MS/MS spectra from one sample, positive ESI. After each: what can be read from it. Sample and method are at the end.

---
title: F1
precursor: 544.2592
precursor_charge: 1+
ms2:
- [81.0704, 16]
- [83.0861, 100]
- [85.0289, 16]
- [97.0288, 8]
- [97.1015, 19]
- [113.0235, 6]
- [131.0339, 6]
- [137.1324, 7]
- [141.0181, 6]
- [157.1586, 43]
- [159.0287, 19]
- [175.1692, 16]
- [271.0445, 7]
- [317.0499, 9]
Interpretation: Ion formula probably C22H42NO14+. This ion alone may not settle the call. Confidence 0.53. Elutes at 3.8 min.
Fragment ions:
271.0445: C11H11O8+
175.1692: C10H23O2+
159.0287: C6H7O5+
157.1586: C10H21O+
141.0181: C6H5O4+
137.1324: C10H17+
131.0339: C5H7O4+
113.0235: C5H5O3+
97.1015: C7H13+
97.0288: C5H5O2+
85.0289: C4H5O2+
83.0861: C6H11+
81.0704: C6H9+

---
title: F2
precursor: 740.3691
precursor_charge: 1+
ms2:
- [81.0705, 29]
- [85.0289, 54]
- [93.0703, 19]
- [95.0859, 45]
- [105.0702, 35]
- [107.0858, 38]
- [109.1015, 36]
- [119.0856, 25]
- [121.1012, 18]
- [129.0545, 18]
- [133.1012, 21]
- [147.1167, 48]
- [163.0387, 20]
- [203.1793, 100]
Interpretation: Formula candidates: C33H58NO17+ (94% of fragment height). Top candidate: [M+NH4]+ of C33H54O17. Assuming C33H58NO17+: main product ions: 203.1793 C15H23+, 163.0387 C9H7O3+, 147.1167 C11H15+, 133.1012 C10H13+, 129.0545 C6H9O3+, 121.1012 C9H13+, 119.0856 C9H11+, 109.1015 C8H13+, 107.0858 C8H11+, 105.0702 C8H9+, 95.0859 C7H11+, 93.0703 C7H9+, 85.0289 C4H5O2+, 81.0705 C6H9+. Elutes at 3.7 min.

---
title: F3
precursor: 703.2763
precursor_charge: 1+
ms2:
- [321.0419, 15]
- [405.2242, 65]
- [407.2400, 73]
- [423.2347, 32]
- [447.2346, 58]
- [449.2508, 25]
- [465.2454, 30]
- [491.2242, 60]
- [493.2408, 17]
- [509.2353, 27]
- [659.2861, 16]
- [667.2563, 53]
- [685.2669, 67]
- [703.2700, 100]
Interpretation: Neutral losses: H2O to 685.2669, 2 H2O to 667.2563. Elutes at 3.8 min.

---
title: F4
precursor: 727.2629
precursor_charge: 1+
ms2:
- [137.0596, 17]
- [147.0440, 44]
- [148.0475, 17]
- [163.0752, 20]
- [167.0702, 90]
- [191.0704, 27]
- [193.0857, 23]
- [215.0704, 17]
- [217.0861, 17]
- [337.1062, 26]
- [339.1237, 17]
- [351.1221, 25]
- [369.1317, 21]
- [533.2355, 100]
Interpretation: Composition C37H43O15+; not identified further. Confidence 0.96. Elutes at 3.8 min.
Fragment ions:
351.1221: C21H19O5+
339.1237: C20H19O5+
217.0861: C13H13O3+
215.0704: C13H11O3+
193.0857: C11H13O3+
191.0704: C11H11O3+
167.0702: C9H11O3+
163.0752: C10H11O2+
147.0440: C9H7O2+
137.0596: C8H9O2+

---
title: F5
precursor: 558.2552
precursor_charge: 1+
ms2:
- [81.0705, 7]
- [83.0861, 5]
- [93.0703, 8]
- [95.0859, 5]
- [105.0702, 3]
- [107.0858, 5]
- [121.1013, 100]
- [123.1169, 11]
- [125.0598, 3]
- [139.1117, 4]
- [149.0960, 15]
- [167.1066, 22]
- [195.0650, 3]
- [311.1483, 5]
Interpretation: Formula candidates: C26H40NO12+ (93% of fragment height). Top candidate: [M+NH4]+ of C26H36O12. Assuming C26H40NO12+: fragment formulas: 167.1066 C10H15O2+, 149.0960 C10H13O+, 139.1117 C9H15O+, 123.1169 C9H15+, 121.1013 C9H13+, 107.0858 C8H11+, 95.0859 C7H11+, 93.0703 C7H9+, 83.0861 C6H11+, 81.0705 C6H9+. Elutes at 3.7 min.

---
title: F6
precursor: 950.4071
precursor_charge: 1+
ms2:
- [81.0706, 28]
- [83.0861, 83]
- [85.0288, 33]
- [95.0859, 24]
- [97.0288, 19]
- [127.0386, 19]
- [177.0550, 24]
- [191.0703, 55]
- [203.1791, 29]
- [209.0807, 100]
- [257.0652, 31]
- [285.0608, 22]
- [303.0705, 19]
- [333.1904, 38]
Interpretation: Low-mass fragments fit 97.0288 C5H5O2+, 95.0859 C7H11+, 85.0288 C4H5O2+, 83.0861 C6H11+, 81.0706 C6H9+. Elutes at 3.6 min.

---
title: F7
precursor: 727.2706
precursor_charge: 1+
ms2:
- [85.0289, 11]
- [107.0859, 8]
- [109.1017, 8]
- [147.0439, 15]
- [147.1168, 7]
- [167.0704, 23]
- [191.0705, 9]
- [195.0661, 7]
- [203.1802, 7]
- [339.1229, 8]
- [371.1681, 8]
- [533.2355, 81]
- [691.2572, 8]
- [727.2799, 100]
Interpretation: Formula candidates: C36H43N2O14+ (92% of fragment height). Low-mass fragments fit 147.1168 C11H15+, 109.1017 C8H13+, 107.0859 C8H11+, 85.0289 C4H5O2+. Elutes at 3.8 min.

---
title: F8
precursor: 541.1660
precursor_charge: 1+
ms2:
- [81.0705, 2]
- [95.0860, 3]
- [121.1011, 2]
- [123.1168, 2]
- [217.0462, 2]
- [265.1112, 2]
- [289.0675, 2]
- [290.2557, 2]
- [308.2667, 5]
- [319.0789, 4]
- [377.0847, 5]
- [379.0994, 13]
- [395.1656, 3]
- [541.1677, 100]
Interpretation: Ion formula probably C26H30NaO11+. This scan alone may not settle the call. Confidence 0.78. Elutes at 3.7 min.
Fragment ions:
541.1677: C26H30NaO11+ precursor
379.0994: C16H20NaO9+ (loss of C10H10O2)
377.0847: C16H18NaO9+ (loss of C10H12O2)
319.0789: C14H16NaO7+
123.1168: C9H15+
121.1011: C9H13+
95.0860: C7H11+
81.0705: C6H9+

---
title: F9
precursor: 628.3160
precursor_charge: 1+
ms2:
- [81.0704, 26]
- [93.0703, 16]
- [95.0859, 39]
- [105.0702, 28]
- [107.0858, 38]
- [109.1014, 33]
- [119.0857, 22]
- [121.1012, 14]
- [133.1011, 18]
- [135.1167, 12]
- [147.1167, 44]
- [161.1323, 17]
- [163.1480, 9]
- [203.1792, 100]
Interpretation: Ion formula probably C27H50NO15+. Confidence 0.50. Elutes at 3.6 min.
Fragment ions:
203.1792: C15H23+
163.1480: C12H19+
161.1323: C12H17+
147.1167: C11H15+
135.1167: C10H15+
133.1011: C10H13+
121.1012: C9H13+
119.0857: C9H11+
109.1014: C8H13+
107.0858: C8H11+
105.0702: C8H9+
95.0859: C7H11+
93.0703: C7H9+
81.0704: C6H9+

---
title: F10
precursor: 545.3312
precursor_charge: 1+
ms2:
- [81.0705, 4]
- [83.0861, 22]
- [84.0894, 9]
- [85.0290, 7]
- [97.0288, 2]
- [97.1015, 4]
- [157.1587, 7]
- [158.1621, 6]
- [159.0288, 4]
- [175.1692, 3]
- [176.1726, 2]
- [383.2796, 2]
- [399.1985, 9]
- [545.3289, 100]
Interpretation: Low-mass fragments fit 157.1587 C10H21O+, 97.1015 C7H13+, 97.0288 C5H5O2+, 85.0290 C4H5O2+, 83.0861 C6H11+, 81.0705 C6H9+. Elutes at 3.8 min.

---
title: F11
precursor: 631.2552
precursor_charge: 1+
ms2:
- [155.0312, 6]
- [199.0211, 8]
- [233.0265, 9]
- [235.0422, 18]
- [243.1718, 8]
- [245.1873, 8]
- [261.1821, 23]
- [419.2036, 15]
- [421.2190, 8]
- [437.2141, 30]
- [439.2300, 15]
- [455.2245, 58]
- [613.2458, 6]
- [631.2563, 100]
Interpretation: Ion C27H44NaO15+, likely [M+Na]+ of C27H44O15; structure open. Confidence 0.89. Elutes at 3.7 min.
Fragment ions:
631.2563: C27H44NaO15+ precursor
613.2458: C27H42NaO14+ (loss of H2O)
455.2245: C21H36NaO9+ (loss of C6H8O6)
439.2300: C21H36NaO8+ (loss of C6H8O7)
437.2141: C21H34NaO8+ (loss of C6H10O7)
421.2190: C21H34NaO7+
419.2036: C21H32NaO7+
261.1821: C15H26NaO2+
245.1873: C15H26NaO+
243.1718: C15H24NaO+
235.0422: C6H12NaO8+
233.0265: C6H10NaO8+
199.0211: C6H8NaO6+
155.0312: C5H8NaO4+

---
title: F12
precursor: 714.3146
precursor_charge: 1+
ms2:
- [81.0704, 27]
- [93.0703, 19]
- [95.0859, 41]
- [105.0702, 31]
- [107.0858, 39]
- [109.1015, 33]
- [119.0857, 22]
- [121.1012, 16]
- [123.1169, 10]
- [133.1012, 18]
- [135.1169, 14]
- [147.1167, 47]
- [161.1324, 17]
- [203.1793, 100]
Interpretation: Formula candidates: C30H52NO18+ (100% of fragment height). Low-mass fragments fit 161.1324 C12H17+, 147.1167 C11H15+, 135.1169 C10H15+, 133.1012 C10H13+, 123.1169 C9H15+, 121.1012 C9H13+, 119.0857 C9H11+, 109.1015 C8H13+, 107.0858 C8H11+, 105.0702 C8H9+, 95.0859 C7H11+, 93.0703 C7H9+, 81.0704 C6H9+. Elutes at 3.7 min.

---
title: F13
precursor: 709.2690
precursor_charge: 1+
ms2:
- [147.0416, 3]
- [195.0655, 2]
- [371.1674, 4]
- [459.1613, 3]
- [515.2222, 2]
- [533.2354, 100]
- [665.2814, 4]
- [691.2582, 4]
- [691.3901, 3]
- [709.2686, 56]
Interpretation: Ion formula probably C34H45O16+. This ion alone may not settle the call. Elutes at 3.7 min.

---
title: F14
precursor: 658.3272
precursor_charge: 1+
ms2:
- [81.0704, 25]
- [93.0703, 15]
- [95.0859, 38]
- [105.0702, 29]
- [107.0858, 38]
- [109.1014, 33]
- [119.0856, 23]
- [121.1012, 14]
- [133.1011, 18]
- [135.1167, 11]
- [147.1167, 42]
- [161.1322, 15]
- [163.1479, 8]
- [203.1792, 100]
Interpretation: Ion formula probably C28H52NO16+. Confidence 0.50. Elutes at 3.7 min.
Fragment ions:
203.1792: C15H23+
163.1479: C12H19+
161.1322: C12H17+
147.1167: C11H15+
135.1167: C10H15+
133.1011: C10H13+
121.1012: C9H13+
119.0856: C9H11+
109.1014: C8H13+
107.0858: C8H11+
105.0702: C8H9+
95.0859: C7H11+
93.0703: C7H9+
81.0704: C6H9+

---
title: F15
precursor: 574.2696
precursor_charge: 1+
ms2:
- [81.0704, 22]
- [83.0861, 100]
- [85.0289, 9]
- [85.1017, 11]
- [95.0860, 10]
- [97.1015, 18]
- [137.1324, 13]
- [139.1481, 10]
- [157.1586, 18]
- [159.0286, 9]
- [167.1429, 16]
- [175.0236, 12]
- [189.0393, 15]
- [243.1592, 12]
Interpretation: Formula candidates: C23H44NO15+ (93% of fragment height). Top candidate: [M+NH4]+ of C23H40O15. Assuming C23H44NO15+: fragment formulas: 243.1592 C13H23O4+, 189.0393 C7H9O6+, 175.0236 C6H7O6+, 167.1429 C11H19O+, 159.0286 C6H7O5+, 157.1586 C10H21O+, 139.1481 C10H19+, 137.1324 C10H17+, 97.1015 C7H13+, 95.0860 C7H11+, 85.1017 C6H13+, 85.0289 C4H5O2+, 83.0861 C6H11+, 81.0704 C6H9+. Elutes at 3.7 min.

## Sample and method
Organism: Stachytarpheta cayennensis
Acquired on: Q Exactive
Sample metadata: extract: methanol-water (4:1); latitude and longitude as deposited: 21.63 N, 158.04 W; material: plant; method: C18 reverse phase, positive mode, Q Exactive
Project: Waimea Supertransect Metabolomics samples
